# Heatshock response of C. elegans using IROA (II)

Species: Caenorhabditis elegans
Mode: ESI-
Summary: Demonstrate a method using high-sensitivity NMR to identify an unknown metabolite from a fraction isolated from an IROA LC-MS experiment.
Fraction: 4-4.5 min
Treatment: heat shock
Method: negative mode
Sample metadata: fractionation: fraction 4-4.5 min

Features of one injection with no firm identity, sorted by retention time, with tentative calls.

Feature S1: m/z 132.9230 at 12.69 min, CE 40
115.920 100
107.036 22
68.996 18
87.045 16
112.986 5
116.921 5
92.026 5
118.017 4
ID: Unknown.

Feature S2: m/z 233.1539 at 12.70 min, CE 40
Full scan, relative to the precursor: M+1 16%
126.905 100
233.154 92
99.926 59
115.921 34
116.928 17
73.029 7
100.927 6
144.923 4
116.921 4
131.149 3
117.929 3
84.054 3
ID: Ion formula probably C15H21O2-. Some main peaks are unassigned, so the spectrum may be mixed.

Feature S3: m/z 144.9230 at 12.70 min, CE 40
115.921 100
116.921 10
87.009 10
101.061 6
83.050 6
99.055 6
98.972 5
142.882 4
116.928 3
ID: Reads as iron adduct ion (FeC2HO4-). This scan alone may not settle the call. The spectrum may be mixed.

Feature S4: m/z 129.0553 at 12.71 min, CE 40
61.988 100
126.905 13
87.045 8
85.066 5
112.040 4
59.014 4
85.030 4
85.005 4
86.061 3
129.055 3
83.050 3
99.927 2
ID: Composition C6H9O3-; not identified further. Some main peaks are unassigned, so the spectrum may be mixed. The spectrum may be mixed.

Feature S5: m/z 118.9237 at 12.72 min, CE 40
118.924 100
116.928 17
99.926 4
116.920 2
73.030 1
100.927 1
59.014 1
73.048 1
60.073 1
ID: Reads as inorganic or metal-containing ion.

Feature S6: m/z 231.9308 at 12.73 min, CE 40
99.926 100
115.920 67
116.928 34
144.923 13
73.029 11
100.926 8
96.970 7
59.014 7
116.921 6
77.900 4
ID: Reads as inorganic or metal-containing ion.

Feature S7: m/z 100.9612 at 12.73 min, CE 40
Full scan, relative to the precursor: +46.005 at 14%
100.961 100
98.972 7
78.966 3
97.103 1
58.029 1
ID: Reads as inorganic or metal-containing ion.

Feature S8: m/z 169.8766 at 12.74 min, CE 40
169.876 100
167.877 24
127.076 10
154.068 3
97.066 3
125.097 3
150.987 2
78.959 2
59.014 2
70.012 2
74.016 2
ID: Unknown.

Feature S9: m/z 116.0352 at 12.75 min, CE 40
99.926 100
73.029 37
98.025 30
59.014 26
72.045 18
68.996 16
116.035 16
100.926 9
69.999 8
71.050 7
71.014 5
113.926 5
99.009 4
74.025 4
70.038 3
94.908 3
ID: Likely formula C4H7NO3 ([M-H]-, ion C4H6NO3-). The spectrum may be mixed.

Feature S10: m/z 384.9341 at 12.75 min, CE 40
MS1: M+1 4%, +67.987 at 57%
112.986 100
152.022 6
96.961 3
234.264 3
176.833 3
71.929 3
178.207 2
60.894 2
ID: Reads as salt cluster ion (C6H2O8F6Na3-). This scan alone may not settle the call.

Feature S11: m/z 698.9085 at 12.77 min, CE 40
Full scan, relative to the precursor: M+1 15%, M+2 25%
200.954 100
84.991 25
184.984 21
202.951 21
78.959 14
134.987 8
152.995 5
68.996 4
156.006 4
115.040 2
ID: Reads as inorganic or metal-containing ion.

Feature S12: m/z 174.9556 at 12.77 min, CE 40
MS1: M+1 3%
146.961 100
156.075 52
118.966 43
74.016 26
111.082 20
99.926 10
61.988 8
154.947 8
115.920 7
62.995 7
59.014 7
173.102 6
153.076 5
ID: Mass differences fit CO to 146.961.

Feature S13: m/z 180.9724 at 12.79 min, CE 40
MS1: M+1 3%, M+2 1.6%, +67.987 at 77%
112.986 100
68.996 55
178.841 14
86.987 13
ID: [M-H+HCOONa]- of C2HF3O2, probably Trifluoroacetic acid, O=C(O)C(F)(F)F. Class: Carboxylic acids and derivatives. Another ion of the same compound would help confirm this.
Peaks: m/z 68.996 CF3- | m/z 86.987 CHFNaO2- (C2F2O2 lost) | m/z 112.986 C2F3O2- (CHNaO2 lost)

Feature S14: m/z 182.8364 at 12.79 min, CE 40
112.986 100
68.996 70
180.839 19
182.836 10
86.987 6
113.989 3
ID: Reads as inorganic or metal-containing ion. The spectrum may be mixed.

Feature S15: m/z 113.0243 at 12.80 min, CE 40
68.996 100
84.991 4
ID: Ion formula probably C5H5O3-. Some main peaks are unassigned, so the spectrum may be mixed. The spectrum may be mixed.

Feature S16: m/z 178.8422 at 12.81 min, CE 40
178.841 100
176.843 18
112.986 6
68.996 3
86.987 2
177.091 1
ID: Reads as inorganic or metal-containing ion.
